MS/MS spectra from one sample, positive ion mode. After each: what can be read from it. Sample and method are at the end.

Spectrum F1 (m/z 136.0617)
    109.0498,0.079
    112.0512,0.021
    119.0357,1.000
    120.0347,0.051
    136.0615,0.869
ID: The ion is C5H6N5+. Likely class: Imidazopyrimidines. This scan alone may not settle the call. tR 1.1 min.
Peaks: 119.0357 = C5H3N4+ (NH3 lost) | 136.0615 = precursor

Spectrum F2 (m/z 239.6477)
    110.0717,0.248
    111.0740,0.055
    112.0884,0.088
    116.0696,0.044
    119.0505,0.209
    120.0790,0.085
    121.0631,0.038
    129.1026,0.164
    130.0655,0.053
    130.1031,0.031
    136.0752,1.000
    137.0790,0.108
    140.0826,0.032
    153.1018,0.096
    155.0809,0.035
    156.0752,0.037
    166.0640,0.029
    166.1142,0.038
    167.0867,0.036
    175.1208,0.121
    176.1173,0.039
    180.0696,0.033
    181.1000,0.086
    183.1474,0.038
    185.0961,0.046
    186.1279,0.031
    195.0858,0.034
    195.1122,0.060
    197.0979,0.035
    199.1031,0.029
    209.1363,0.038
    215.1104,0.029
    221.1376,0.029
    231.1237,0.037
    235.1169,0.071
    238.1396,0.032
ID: Not annotated. tR 1.6 min.

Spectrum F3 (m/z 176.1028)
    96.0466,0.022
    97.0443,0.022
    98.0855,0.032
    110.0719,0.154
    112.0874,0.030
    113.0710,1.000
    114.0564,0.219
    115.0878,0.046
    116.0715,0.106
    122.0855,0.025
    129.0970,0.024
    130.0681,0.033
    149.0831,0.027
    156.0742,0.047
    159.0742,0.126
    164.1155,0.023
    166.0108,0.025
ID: Best ion formula, uncertain: C6H14N3O3+. This spectrum alone may not be enough to confirm it. tR 1.1 min.
Candidates for C6H13N3O3 [M+H]+, with the chance of each: Citrulline, NC(=O)NCCCC(N)C(=O)O 0.42 | other 0.58
Peaks: 110.0719 = C5H8N3+ (CH6O3 lost) | 113.0710 = C5H9N2O+ (CH5NO2 lost) | 116.0715 = C5H10NO2+ (CH4N2O lost)

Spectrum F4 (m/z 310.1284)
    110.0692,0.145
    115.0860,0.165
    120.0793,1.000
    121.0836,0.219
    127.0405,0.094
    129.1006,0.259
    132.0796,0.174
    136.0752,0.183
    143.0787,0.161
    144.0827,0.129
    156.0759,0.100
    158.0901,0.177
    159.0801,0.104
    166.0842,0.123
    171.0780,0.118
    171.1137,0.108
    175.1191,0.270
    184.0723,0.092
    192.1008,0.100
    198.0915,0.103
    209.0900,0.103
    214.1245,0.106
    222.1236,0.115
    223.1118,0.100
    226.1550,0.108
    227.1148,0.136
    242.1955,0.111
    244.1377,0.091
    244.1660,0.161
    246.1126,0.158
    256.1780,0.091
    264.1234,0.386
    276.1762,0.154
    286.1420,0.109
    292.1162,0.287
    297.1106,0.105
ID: Best ion formula, uncertain: C15H20NO6+. This ion alone may not settle the call. tR 2.9 min.

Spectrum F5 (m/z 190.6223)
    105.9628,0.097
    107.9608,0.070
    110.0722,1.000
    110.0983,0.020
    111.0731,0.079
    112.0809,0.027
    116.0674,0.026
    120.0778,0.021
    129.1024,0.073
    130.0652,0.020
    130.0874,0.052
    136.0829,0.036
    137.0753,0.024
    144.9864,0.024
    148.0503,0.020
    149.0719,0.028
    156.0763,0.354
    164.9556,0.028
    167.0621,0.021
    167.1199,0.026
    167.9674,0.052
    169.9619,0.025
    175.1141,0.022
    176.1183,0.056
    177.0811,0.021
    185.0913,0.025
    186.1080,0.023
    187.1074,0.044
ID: Unknown. tR 0.8 min.

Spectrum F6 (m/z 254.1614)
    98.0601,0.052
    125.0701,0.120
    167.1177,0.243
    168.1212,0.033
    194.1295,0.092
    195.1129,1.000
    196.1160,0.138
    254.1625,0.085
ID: [M+H]+ of C11H19N5O2; a weak lead is Verpacamide A, NC(N)=NCCCC1NC(=O)C2CCCN2C1=O or something close to it. Likely class: Carboxylic acids and derivatives. tR 1.3 min.
Candidates for C11H19N5O2 [M+H]+, with the chance of each: Verpacamide A, NC(N)=NCCCC1NC(=O)C2CCCN2C1=O 0.58 | other 0.42
Peaks: 98.0601 = C5H8NO+ (C6H12N4O lost) | 125.0701 = C6H9N2O+ (C5H11N3O lost) | 167.1177 = C9H15N2O+ (C2H5N3O lost) | 194.1295 = C10H16N3O+ (CH4N2O lost) | 195.1129 = C10H15N2O2+ (CH5N3 lost) | 254.1625 = precursor

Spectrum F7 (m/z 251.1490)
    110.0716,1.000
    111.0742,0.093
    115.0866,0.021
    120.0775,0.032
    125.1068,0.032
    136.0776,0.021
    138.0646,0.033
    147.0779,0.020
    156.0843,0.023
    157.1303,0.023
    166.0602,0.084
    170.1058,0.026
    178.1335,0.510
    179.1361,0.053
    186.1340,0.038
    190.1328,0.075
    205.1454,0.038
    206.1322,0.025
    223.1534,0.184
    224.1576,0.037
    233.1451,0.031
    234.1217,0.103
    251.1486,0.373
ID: Likely formula C12H18N4O2 ([M+H]+, ion C12H19N4O2+). Likely class: Carboxylic acids and derivatives. This scan alone may not settle the call. tR 2.5 min.
Peaks: 110.0716 = C5H8N3+ (C7H11NO2 lost) | 166.0602 = C7H8N3O2+ (C5H11N lost) | 178.1335 = C10H16N3+ (C2H3NO2 lost) | 251.1486 = precursor

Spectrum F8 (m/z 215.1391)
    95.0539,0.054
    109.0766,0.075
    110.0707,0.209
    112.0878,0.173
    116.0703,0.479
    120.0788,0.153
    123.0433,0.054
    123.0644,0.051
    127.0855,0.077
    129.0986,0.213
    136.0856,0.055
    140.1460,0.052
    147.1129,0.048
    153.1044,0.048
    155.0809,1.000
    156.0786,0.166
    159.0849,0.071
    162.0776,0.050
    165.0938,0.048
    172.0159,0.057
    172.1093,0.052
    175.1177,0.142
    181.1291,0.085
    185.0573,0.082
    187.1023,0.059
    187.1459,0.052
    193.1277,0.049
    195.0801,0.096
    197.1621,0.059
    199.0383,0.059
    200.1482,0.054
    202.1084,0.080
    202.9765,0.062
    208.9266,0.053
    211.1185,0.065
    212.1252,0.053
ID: Likely formula C10H18N2O3 ([M+H]+, ion C10H19N2O3+). tR 2.1 min.
Peaks: 109.0766 = C6H9N2+ (C4H10O3 lost) | 116.0703 = C5H10NO2+ (C5H9NO lost) | 123.0433 = C7H7O2+ (C3H12N2O lost) | 147.1129 = C6H15N2O2+ (C4H4O lost) | 155.0809 = C7H11N2O2+ (C3H8O lost)

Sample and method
Species: Cutibacterium acnes
MS platform: maXis
Treatment: monoculture
Extract: methanol-water (4:1)
Strain: KPA171202
Material: culture XAD16 extract
Method: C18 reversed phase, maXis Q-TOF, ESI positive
Medium: BHI with XAD16
Setting: anaerobic
Title: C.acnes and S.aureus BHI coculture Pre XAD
